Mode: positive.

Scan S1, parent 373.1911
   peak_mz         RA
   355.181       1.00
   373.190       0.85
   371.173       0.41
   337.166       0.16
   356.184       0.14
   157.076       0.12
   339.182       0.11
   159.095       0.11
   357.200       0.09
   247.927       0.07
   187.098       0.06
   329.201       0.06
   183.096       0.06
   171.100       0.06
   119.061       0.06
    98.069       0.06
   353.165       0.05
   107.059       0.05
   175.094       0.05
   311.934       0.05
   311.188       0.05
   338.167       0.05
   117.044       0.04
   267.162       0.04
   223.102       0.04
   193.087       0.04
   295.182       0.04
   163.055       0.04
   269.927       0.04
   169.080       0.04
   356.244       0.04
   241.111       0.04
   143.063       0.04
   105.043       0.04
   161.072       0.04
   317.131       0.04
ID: Precursor loses H2O to 355.181. Low-mass fragments fit 157.076 C10H9N2+. No formula scored well. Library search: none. Observed at 0.7 min.

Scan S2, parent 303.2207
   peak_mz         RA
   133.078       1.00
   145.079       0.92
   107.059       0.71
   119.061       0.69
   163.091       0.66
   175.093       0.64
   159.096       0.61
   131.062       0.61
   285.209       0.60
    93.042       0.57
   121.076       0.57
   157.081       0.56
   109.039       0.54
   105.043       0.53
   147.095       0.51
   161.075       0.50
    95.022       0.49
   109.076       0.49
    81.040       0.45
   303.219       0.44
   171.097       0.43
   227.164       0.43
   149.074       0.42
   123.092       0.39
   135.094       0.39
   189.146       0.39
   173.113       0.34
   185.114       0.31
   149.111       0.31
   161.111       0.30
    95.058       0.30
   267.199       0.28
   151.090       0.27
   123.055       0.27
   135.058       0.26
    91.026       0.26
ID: Precursor loses H2O to 285.209, 2 H2O to 267.199. No formula scored well. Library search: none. Observed at 0.1 min.

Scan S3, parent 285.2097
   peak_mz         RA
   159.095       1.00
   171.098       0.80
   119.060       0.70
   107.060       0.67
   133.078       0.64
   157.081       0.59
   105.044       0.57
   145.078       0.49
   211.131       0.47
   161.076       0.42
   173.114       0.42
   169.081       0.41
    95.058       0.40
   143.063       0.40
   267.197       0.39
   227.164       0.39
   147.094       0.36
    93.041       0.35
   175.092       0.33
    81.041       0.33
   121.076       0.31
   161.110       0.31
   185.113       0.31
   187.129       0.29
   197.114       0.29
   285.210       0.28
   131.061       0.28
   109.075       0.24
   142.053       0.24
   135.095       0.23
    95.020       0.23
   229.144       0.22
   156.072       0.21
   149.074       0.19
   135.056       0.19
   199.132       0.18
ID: No formula scored well. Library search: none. Observed at 0.1 min.

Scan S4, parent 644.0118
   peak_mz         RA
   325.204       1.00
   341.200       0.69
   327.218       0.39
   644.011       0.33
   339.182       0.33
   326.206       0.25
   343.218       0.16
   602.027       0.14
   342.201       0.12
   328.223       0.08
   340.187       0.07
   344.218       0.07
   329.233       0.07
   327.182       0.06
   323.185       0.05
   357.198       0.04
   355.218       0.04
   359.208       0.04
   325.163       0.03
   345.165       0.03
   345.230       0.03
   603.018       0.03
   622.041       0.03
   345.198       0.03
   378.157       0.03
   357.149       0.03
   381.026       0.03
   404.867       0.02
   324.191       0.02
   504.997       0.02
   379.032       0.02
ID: Reads as inorganic or metal-containing ion. This scan alone may not settle the call. (p = 0.78). Observed at 0.1 min.

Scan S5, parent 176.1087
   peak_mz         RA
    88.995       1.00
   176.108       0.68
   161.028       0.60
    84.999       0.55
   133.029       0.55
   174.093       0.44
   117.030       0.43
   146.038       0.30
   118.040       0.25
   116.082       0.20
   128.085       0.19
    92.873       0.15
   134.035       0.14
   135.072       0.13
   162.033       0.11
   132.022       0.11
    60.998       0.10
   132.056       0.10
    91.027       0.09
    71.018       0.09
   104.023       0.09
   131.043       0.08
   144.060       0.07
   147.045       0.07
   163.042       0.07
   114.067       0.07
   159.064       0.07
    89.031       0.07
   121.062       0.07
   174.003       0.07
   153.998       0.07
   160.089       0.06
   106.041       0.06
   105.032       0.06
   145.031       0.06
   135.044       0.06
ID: No formula scored well. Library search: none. Observed at 0.3 min.

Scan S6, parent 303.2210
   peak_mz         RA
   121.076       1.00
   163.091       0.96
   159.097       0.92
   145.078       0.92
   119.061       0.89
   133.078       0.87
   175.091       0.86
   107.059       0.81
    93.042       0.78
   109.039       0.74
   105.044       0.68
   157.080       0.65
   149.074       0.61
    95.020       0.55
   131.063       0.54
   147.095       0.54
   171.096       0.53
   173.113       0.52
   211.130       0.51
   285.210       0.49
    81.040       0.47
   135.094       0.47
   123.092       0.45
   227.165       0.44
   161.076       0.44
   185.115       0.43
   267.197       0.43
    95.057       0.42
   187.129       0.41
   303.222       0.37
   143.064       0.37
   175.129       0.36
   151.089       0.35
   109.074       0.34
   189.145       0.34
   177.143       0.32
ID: Precursor loses H2O to 285.210. No formula scored well. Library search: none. Observed at 0.1 min.

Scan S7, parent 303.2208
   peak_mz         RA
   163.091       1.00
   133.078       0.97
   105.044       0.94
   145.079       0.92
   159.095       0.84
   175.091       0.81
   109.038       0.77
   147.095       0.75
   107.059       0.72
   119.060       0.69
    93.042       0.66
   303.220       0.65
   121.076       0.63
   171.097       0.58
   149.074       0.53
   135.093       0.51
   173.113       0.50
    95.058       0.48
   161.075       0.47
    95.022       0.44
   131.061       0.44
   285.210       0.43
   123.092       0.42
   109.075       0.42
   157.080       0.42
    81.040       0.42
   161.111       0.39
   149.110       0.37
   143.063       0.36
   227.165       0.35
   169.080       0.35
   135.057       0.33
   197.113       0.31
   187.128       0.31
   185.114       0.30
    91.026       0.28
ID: Precursor loses H2O to 285.210. No formula scored well. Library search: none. Observed at 0.0 min.

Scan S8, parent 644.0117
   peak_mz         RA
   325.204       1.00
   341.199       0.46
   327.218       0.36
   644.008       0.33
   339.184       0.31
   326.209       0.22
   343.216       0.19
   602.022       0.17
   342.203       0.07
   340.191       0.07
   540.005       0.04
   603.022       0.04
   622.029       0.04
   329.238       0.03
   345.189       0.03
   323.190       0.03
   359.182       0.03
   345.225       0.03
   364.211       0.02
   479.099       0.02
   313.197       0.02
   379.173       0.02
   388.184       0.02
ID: Reads as inorganic or metal-containing ion. This scan alone may not settle the call. (p = 0.78). Observed at 0.1 min.

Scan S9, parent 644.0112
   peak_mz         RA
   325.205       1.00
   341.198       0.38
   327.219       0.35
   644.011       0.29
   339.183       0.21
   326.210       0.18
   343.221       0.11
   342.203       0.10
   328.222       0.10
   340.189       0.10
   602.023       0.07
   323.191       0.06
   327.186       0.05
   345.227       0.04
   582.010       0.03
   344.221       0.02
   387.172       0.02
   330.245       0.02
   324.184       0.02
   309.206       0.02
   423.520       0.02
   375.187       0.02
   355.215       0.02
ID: Reads as inorganic or metal-containing ion. This scan alone may not settle the call. (p = 0.78). Observed at 0.0 min.

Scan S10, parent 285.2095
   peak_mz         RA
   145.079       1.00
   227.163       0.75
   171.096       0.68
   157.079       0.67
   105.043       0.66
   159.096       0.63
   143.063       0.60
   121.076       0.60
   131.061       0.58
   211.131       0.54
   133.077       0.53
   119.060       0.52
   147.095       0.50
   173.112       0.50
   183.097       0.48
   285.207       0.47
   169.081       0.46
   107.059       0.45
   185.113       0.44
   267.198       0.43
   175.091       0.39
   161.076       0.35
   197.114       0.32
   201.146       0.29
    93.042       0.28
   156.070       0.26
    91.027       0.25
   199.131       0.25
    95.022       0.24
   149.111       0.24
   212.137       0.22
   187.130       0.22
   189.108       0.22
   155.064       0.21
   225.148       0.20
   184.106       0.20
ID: Precursor loses H2O to 267.198. Low-mass fragments fit 121.076 C7H9N2+. No formula scored well. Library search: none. Observed at 0.6 min.

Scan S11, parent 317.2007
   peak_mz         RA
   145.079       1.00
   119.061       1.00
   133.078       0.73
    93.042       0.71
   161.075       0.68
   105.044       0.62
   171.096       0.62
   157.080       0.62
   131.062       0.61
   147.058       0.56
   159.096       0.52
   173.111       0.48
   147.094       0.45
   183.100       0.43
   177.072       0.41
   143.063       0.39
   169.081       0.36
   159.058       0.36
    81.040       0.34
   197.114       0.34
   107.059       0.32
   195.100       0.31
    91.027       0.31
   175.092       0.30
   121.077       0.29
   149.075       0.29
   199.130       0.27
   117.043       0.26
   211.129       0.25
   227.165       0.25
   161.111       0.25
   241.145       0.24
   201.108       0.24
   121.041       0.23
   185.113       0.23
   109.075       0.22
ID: No formula scored well. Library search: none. Observed at 0.5 min.

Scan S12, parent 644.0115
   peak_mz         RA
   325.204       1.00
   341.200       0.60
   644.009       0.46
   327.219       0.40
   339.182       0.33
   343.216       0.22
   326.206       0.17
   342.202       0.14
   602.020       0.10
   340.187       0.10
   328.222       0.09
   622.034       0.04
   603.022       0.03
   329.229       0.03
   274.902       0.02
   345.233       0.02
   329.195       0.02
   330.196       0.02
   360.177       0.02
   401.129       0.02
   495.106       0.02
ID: Reads as inorganic or metal-containing ion. This scan alone may not settle the call. (p = 0.78). Observed at 0.0 min.

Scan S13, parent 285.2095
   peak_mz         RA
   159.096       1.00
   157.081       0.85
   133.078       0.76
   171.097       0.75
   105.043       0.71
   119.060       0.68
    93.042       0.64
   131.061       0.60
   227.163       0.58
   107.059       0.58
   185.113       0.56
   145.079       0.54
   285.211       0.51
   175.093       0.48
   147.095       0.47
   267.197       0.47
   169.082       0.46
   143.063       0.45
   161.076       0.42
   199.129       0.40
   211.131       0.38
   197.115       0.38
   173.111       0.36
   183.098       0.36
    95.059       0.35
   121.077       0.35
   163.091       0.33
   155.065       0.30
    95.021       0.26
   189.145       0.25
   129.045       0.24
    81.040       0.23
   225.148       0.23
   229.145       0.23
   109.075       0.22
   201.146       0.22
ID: Precursor loses H2O to 267.197. Low-mass fragments fit 121.077 C7H9N2+. No formula scored well. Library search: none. Observed at 0.1 min.

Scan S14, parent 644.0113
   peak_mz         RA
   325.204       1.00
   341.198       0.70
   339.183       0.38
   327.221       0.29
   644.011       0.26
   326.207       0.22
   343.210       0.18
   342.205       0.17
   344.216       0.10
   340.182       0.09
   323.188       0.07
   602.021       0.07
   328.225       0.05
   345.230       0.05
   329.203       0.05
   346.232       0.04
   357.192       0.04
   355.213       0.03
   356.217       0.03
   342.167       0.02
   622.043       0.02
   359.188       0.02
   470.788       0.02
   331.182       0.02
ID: Reads as inorganic or metal-containing ion. This scan alone may not settle the call. (p = 0.77). Observed at 0.1 min.

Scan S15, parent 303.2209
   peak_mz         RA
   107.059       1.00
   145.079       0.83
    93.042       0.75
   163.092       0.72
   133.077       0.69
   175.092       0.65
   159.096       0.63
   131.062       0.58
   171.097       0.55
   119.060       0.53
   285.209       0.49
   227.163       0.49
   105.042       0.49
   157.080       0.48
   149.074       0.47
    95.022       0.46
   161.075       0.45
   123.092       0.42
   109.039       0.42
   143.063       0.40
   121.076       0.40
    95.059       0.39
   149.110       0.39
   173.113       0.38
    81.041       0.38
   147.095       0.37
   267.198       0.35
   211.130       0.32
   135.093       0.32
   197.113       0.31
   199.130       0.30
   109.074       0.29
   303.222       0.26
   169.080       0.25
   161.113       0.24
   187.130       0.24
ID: Precursor loses H2O to 285.209, 2 H2O to 267.198. No formula scored well. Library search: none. Observed at 0.6 min.

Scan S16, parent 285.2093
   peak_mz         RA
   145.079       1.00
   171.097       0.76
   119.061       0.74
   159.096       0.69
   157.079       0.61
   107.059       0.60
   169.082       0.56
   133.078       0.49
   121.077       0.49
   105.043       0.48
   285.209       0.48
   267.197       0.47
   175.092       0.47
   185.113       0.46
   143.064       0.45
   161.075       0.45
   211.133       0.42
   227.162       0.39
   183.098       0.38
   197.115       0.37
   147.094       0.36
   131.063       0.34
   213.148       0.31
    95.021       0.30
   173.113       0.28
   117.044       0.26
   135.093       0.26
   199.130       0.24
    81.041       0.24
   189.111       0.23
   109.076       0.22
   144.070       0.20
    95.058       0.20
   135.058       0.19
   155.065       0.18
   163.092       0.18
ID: Precursor loses H2O to 267.197. Low-mass fragments fit 119.061 C7H7N2+, 109.076 C6H9N2+. No formula scored well. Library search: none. Observed at 0.0 min.

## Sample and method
Organism: Sarcophyton glaucum
Acquired on: maXis
Preparation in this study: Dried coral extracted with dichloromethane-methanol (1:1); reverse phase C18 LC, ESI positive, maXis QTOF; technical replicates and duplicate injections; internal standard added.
Extract: dichloromethane-methanol (1:1)
Strain: S. glaucum clade F
Material: soft coral crude extract
Latitude and longitude as deposited: 6.98 N, 134.22 E
Setting: Peleliu
Method: C18 reverse phase, ESI positive, maXis
Study: Sarcophyton coral samples from Palau
